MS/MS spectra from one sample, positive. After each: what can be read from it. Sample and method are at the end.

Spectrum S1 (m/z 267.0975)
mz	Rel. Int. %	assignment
105.032	19	C7H5O+
115.053	100	C9H7+
116.057	8
143.049	23	C10H7O+
178.077	13
190.078	5
193.101	16	C15H13+
202.078	11
203.085	15	C16H11+
204.092	5
205.101	12	C16H13+
221.095	10	C16H13O+
-> Ion formula probably C17H15O3+. This scan alone may not settle the call. Observed at 8.8 min.

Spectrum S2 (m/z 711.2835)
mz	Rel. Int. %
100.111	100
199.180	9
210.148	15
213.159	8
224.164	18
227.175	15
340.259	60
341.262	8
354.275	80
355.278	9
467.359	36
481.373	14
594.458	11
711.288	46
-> Ion formula probably C39H40N6NaO6+. This scan alone may not settle the call. Observed at 8.7 min.

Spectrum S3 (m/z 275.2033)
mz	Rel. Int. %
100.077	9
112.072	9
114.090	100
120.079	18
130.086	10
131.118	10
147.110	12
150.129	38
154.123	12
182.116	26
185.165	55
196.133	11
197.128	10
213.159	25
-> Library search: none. Formula: undetermined. Fragments with one fitting formula: 147.110 C6H15N2O2+. Observed at 8.0 min.

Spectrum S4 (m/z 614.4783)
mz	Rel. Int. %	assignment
116.071	9	C5H10NO2+
129.102	27
147.113	21	C6H15N2O2+
195.148	16	C11H19N2O+
225.124	14
232.128	17	C9H18N3O4+
258.177	10	C12H24N3O3+
275.209	69
276.213	16
314.205	10
342.202	20	C16H28N3O5+
486.389	9
611.435	11
614.483	100	C32H64N5O6+ (precursor)
-> Likely formula C32H63N5O6 ([M+H]+, ion C32H64N5O6+). This scan alone may not settle the call. Observed at 8.0 min.

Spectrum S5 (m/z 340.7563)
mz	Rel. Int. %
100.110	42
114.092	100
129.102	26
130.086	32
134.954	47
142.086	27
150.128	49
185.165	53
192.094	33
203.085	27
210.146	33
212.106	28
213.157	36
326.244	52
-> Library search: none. Formula: undetermined. Fragments with one fitting formula: 100.110 C6H14N+. Observed at 8.9 min.

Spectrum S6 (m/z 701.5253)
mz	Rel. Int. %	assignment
100.111	94	C6H14N+
185.165	7	C10H21N2O+
199.180	9	C11H23N2O+
210.149	17	C12H20NO2+
213.160	12	C11H21N2O2+
224.164	9	C13H22NO2+
227.175	14	C12H23N2O2+
340.259	100
341.262	18
354.275	53
355.278	11
467.359	51
468.362	14
580.442	12
-> Likely Rhabdopeptide 700.5, CNC(C(=O)N(C)C(CC(C)C)C(=O)N(C)C(C(=O)N(C)C(C(=O)N(C)C(C(=O)NCCc1ccccc1)C(C)C)C(C)C)C(C)C)C(C)C or a close isomer (C39H68N6O5, [M+H]+). Class: Carboxylic acids and derivatives. Observed at 8.4 min.

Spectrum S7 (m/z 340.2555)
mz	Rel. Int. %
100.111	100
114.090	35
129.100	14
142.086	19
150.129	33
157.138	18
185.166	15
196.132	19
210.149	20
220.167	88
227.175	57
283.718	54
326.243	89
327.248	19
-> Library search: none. Formula candidates: C18H34N3O3+, score 0.11. Fragments with one fitting formula: 100.111 C6H14N+. Observed at 8.8 min.

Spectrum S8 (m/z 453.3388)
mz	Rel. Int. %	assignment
100.111	29	C6H14N+
129.101	7
142.084	6	C7H12NO2+
185.164	27	C10H21N2O+
196.132	35	C11H18NO2+
199.182	9
210.149	100	C12H20NO2+
211.151	7
213.159	48	C11H21N2O2+
227.176	22
326.244	62
327.249	13
340.259	35
453.343	48	C24H45N4O4+ (precursor)
-> Ion formula probably C24H45N4O4+. Observed at 8.2 min.

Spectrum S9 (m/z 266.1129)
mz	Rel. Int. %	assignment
104.049	22	C7H6N+
111.042	48	C6H7O2+
117.069	33	C9H9+
120.080	36	C8H10N+
175.062	97
191.084	100	C15H11+
192.093	24
193.101	29	C15H13+
202.077	30
203.085	67	C16H11+
220.112	47	C16H14N+
230.096	29	C17H12N+
248.107	35	C17H14NO+
263.209	32
-> Likely formula C17H15NO2 ([M+H]+, ion C17H16NO2+). This scan alone may not settle the call. Observed at 8.0 min.

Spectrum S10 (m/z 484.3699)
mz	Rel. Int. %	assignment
129.101	25
130.085	58	C6H12NO2+
147.112	100	C6H15N2O2+
148.115	6
260.197	8
310.273	38	C19H36NO2+
311.277	7
338.268	6	C20H36NO3+
484.373	90	C26H50N3O5+ (precursor)
-> Likely formula C26H49N3O5 ([M+H]+, ion C26H50N3O5+). Observed at 8.3 min.

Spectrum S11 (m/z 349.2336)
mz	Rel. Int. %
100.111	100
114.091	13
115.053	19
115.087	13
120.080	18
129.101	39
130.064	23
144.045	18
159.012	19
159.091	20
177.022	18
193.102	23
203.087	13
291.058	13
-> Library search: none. Formula: undetermined. Fragments with one fitting formula: 115.087 C5H11N2O+, 100.111 C6H14N+. Observed at 8.7 min.

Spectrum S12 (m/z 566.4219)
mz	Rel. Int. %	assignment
142.086	19	C7H12NO2+
185.165	18	C10H21N2O+
196.133	37	C11H18NO2+
210.148	93	C12H20NO2+
211.153	11
213.159	21	C11H21N2O2+
227.175	9	C12H23N2O2+
326.244	100	C17H32N3O3+
327.245	17
340.260	36	C18H34N3O3+
341.265	8
439.328	9
453.344	29
566.427	36	C30H56N5O5+ (precursor)
-> Ion formula probably C30H56N5O5+. Observed at 8.2 min.

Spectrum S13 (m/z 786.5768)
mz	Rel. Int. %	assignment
142.086	5	C7H12NO2+
185.165	7	C10H21N2O+
196.133	16	C11H18NO2+
213.159	16	C11H21N2O2+
227.175	4	C12H23N2O2+
326.243	100
327.247	16
340.259	7
439.327	55
440.330	13
453.343	8
552.411	9
553.413	4
-> [M+H]+ of C43H75N7O6; a weak lead is CNC(C(=O)NC(C(=O)N(C)C(C(=O)N(C)C(C(=O)N(C)C(C(=O)N(C)C(C(=O)NCCc1ccccc1)C(C)C)C(C)C)C(C)C)C(C)C)C(C)C)C(C)C or something close to it. Class: Carboxylic acids and derivatives. Observed at 8.3 min.
Candidates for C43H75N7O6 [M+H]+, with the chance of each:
  CNC(C(=O)NC(C(=O)N(C)C(C(=O)N(C)C(C(=O)N(C)C(C(=O)N(C)C(C(=O)NCCc1ccccc1)C(C)C)C(C)C)C(C)C)C(C)C)C(C)C)C(C)C (33%)
  CC(C)C(N)C(=O)N(C)C(C(=O)N(C)C(C(=O)N(C)C(C(=O)N(C)C(C(=O)N(C)C(C(=O)NCCc1ccccc1)C(C)C)C(C)C)C(C)C)C(C)C)C(C)C (in silico) (4%)
  something else (63%)

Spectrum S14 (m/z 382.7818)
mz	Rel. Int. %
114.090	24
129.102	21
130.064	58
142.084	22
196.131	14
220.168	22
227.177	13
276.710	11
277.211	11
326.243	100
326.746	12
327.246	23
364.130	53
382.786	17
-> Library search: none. Formula: undetermined. Observed at 8.6 min.

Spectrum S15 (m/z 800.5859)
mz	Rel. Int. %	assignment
100.111	5	C6H14N+
142.085	6	C7H12NO2+
185.165	6	C10H21N2O+
196.133	16	C11H18NO2+
210.149	5	C12H20NO2+
213.160	13	C11H21N2O2+
326.243	100
327.247	17
340.259	8
439.327	42
440.329	13
453.344	5
552.412	15
553.413	6
-> Likely formula C44H77N7O6 ([M+H]+, ion C44H78N7O6+). Class: Carboxylic acids and derivatives. Observed at 8.9 min.
Candidates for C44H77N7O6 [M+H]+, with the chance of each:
  CNC(C(=O)NC(C(=O)N(C)C(C(=O)N(C)C(C(=O)N(C)C(C(=O)N(C)C(CC(C)C)C(=O)NCCc1ccccc1)C(C)C)C(C)C)C(C)C)C(C)C)C(C)C (in silico) (12%)
  Rhabdopeptide 5, CNC(CC(C)C)C(=O)N(C)C(C(=O)NC(C(=O)N(C)C(C(=O)N(C)C(C(=O)N(C)C(C(=O)NCCc1ccccc1)C(C)C)C(C)C)C(C)C)C(C)C)C(C)C (6%)
  something else (82%)

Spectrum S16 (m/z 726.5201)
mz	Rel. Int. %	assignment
100.111	8	C6H14N+
185.165	9	C10H21N2O+
196.133	9	C11H18NO2+
210.149	18	C12H20NO2+
213.159	21	C11H21N2O2+
227.175	8
326.243	100
327.246	19
340.259	47
341.263	9
439.327	10
453.343	51
454.347	12
566.427	18
-> Likely formula C40H67N7O5 ([M+H]+, ion C40H68N7O5+). Observed at 8.0 min.

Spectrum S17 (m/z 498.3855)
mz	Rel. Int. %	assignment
129.101	25
130.085	62	C6H12NO2+
147.112	100	C6H15N2O2+
148.116	7
260.197	10
324.289	31	C20H38NO2+
325.293	7
352.284	6	C21H38NO3+
498.389	84	C27H52N3O5+ (precursor)
-> Likely formula C27H51N3O5 ([M+H]+, ion C27H52N3O5+). Observed at 8.6 min.

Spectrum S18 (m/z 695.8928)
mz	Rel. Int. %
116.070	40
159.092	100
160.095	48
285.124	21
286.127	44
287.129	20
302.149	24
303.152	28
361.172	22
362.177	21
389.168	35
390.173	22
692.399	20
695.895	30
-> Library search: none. Formula: undetermined. Fragments with one fitting formula: 116.070 C5H10NO2+. Observed at 8.7 min.

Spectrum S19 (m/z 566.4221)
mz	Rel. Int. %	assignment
142.085	45	C7H12NO2+
147.111	13
196.133	70	C11H18NO2+
210.148	89	C12H20NO2+
213.158	14	C11H21N2O2+
227.179	20	C17H23+
326.245	100	C17H32N3O3+
340.260	49	C18H34N3O3+
341.262	16
439.329	14
453.327	19	C25H45N2O5+
453.346	17
499.445	15
566.424	26	C30H56N5O5+ (precursor)
-> Ion formula probably C30H56N5O5+. Observed at 8.8 min.

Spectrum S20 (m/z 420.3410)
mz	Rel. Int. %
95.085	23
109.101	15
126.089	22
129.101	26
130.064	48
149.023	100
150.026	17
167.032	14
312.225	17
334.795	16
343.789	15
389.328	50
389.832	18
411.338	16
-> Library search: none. Formula: undetermined. Observed at 8.2 min.

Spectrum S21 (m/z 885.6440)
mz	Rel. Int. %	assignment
142.085	5	C7H12NO2+
185.165	5	C10H21N2O+
196.133	11	C11H18NO2+
213.159	14	C11H21N2O2+
326.243	100
327.246	18
439.327	55
440.330	15
552.411	13
553.414	5
651.479	5
-> Likely formula C48H84N8O7 ([M+H]+, ion C48H85N8O7+). Observed at 8.7 min.
Candidates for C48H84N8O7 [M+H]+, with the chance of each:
  CNC(C(=O)NC(C(=O)N(C)C(C(=O)N(C)C(C(=O)NC(C(=O)N(C)C(C(=O)N(C)C(C(=O)NCCc1ccccc1)C(C)C)C(C)C)C(C)C)C(C)C)C(C)C)C(C)C)C(C)C (19%)
  CNC(C(=O)NC(C(=O)N(C)C(C(=O)N(C)C(C(=O)N(C)C(C(=O)NC(C(=O)N(C)C(C(=O)NCCc1ccccc1)C(C)C)C(C)C)C(C)C)C(C)C)C(C)C)C(C)C)C(C)C (in silico) (16%)
  something else (65%)

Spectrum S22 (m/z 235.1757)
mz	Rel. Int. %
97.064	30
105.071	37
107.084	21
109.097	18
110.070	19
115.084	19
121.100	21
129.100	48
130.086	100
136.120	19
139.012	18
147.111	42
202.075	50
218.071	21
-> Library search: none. Formula: undetermined. Observed at 8.3 min.

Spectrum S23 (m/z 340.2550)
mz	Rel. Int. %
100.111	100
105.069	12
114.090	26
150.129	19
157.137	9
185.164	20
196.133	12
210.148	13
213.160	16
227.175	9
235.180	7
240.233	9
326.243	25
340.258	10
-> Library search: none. Formula candidates: C18H34N3O3+, score 0.11. Fragments with one fitting formula: 100.111 C6H14N+. Observed at 8.2 min.

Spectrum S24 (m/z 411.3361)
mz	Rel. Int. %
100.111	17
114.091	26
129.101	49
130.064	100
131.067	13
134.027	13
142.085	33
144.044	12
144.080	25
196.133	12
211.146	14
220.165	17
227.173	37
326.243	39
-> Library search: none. Formula: undetermined. Fragments with one fitting formula: 100.111 C6H14N+. Observed at 8.2 min.

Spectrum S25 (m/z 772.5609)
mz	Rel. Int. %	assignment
159.092	16	C10H11N2+
185.165	10	C10H21N2O+
196.132	15	C11H18NO2+
213.160	29	C11H21N2O2+
245.185	11	C12H25N2O3+
312.134	10
312.227	10
326.243	100
327.247	18
397.692	15
439.327	74
440.329	17
651.477	9
665.324	26
-> Likely formula C42H73N7O6 ([M+H]+, ion C42H74N7O6+). Class: Carboxylic acids and derivatives. Observed at 8.1 min.
Candidates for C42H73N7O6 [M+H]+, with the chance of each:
  Rhabdopeptide O, CNC(C(=O)NC(C(=O)N(C)C(C(=O)N(C)C(C(=O)NC(C(=O)N(C)C(C(=O)NCCc1ccccc1)C(C)C)C(C)C)C(C)C)C(C)C)C(C)C)C(C)C (12%)
  CNC(C(=O)NC(C(=O)N(C)C(C(=O)N(C)C(C(=O)N(C)C(C(=O)NC(C(=O)NCCc1ccccc1)C(C)C)C(C)C)C(C)C)C(C)C)C(C)C)C(C)C (in silico) (6%)
  something else (82%)

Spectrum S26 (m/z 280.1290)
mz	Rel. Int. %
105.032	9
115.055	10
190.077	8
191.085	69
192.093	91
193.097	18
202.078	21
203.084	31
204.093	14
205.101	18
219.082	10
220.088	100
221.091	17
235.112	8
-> Likely calcium adduct ion: CaC12H25O3Na+. Observed at 8.4 min.

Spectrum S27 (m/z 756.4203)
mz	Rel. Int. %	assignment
130.064	33	C9H8N+
159.091	100	C10H11N2+
201.123	24	C9H17N2O3+
245.186	82
270.124	34
312.134	77
369.192	24
370.233	29
395.172	38
413.182	51
445.301	23
494.239	19
512.249	33
756.426	21	C38H58N7O9+ (precursor)
-> [M+H]+ of C38H57N7O9; a weak lead is CCC(C)C1NC(=O)C(C(C)C)NC(=O)C(C(C)O)NC(=O)C(Cc2c[nH]c3ccccc23)NC(=O)C(NC(C)=O)C(C)OC(=O)C(CC(C)C)NC1=O or something close to it. Class: Peptidomimetics. Observed at 8.1 min.
Candidates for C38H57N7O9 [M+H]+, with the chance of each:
  CCC(C)C1NC(=O)C(C(C)C)NC(=O)C(C(C)O)NC(=O)C(Cc2c[nH]c3ccccc23)NC(=O)C(NC(C)=O)C(C)OC(=O)C(CC(C)C)NC1=O (38%)
  something else (62%)

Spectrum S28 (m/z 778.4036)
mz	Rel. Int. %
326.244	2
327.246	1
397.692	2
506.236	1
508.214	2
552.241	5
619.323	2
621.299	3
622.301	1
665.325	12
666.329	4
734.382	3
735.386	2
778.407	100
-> Ion formula probably C38H57N7NaO9+. Observed at 8.1 min.

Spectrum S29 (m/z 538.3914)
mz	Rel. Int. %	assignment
109.101	10	C8H13+
114.090	37	C6H12NO+
121.099	10	C9H13+
142.086	100	C7H12NO2+
171.149	9	C9H19N2O+
196.133	31	C11H18NO2+
199.181	16	C11H23N2O+
213.158	21	C11H21N2O2+
227.175	11	C12H23N2O2+
312.228	38	C16H30N3O3+
313.230	9
425.312	15
451.391	14	C27H51N2O3+
538.395	21	C28H52N5O5+ (precursor)
-> Ion formula probably C28H52N5O5+. Observed at 8.4 min.

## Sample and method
Source: Photorhabdus or Xenorhabdus
Instrument: impact
Preparation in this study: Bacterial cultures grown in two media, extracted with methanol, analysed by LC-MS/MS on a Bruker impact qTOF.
Extract: methanol
Method: Bruker impact qTOF LC-MS/MS
Material: bacterial culture extract
Study: PhotoXeno Thai screen
Tags: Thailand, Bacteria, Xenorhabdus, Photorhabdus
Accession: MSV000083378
